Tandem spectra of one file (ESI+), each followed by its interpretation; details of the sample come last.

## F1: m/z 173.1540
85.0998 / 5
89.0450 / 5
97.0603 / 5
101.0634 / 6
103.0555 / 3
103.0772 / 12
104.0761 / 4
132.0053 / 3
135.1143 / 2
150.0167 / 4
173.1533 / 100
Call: Likely formula C10H20O2 ([M+H]+, ion C10H21O2+). Retention 330 s.

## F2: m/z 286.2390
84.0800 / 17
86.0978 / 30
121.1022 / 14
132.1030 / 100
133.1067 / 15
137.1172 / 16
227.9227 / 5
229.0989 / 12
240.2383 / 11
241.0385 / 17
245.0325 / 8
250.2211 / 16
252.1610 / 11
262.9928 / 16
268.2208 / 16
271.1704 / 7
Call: Fragments with one fitting formula: 86.0978 C5H12N+, 84.0800 C5H10N+. Possible markers: 86.0978 (leucine or isoleucine immonium), 84.0800 (lysine or pipecolate immonium). Ranked ion formulas (unconfirmed): C16H32NO3+ 0.31. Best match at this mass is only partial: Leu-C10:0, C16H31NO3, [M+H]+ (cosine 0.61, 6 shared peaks). Retention 342 s.

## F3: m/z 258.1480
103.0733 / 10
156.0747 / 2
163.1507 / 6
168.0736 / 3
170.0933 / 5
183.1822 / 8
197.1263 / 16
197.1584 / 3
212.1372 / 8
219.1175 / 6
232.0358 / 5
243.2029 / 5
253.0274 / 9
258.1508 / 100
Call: Ion formula probably C16H20NO2+. A better scan would help confirm this. Retention 326 s.

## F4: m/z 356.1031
101.0243 / 2
155.0613 / 6 C10H7N2+
211.0394 / 5 C13H7O3+
227.0771 / 8
228.0732 / 6
229.0573 / 5
255.0900 / 11 C18H11N2+
279.1926 / 10
281.0961 / 34
282.1049 / 12 C19H12N3+
283.1051 / 13
284.0891 / 3
291.0801 / 6
303.1317 / 6
305.9105 / 6
309.0709 / 11
310.0996 / 83 C20H12N3O+
311.1084 / 17
328.1094 / 7 C20H14N3O2+
338.1125 / 6
339.1160 / 5
341.2502 / 7
354.3181 / 5
356.1036 / 100 precursor
Call: Likely formula C21H13N3O3 ([M+H]+, ion C21H14N3O3+). A better scan would help confirm this. (p = 0.73). Retention 310 s.

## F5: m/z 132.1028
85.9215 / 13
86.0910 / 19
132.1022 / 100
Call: Composition C6H14NO2+; not identified further. A better scan would help confirm this. Retention 321 s.

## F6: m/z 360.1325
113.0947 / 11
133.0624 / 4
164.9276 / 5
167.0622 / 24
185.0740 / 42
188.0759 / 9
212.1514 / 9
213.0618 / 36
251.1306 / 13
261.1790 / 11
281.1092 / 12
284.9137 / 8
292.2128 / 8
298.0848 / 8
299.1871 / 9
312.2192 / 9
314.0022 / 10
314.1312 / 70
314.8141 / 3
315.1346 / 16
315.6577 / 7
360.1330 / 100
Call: Composition C21H18N3O3+; not identified further. A better scan would help confirm this. Retention 314 s.

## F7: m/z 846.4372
91.0508 / 2
114.9501 / 1
119.0866 / 30 C9H11+
120.0855 / 1
135.0850 / 3
147.0631 / 1
236.9691 / 2
246.9259 / 2
263.1376 / 1
279.1100 / 2
281.1392 / 13 C15H21O5+
282.1183 / 2
295.1255 / 2
296.1360 / 1
305.1566 / 1
397.1421 / 1
413.1903 / 1
415.2133 / 100
416.2189 / 24
417.1841 / 2
417.2240 / 3
432.1168 / 1
432.2346 / 35
433.2397 / 13
434.2312 / 2
437.1978 / 20
473.9662 / 1
495.1587 / 2
523.0377 / 2
532.2015 / 1
551.0565 / 1
675.9003 / 1
765.0079 / 1
808.0031 / 9
808.0507 / 2
809.0042 / 2
Call: Ion formula probably C48H64NO12+. This ion alone may not settle the call. (p = 0.71). Retention 312 s.

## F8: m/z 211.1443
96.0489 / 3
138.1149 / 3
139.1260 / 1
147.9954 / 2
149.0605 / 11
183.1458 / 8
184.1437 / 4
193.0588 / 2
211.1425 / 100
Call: Ion formula probably C11H19N2O2+. A better scan would help confirm this. Retention 315 s.

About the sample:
Mass spectrometer: maXis
Run type: medium control
Material: bacterial culture supernatant extract
Setting: healthy human skin isolate
Extract: methanol
Medium: Tryptic Soy Broth
Project: Staphylococcus healthy skin isolates
Repository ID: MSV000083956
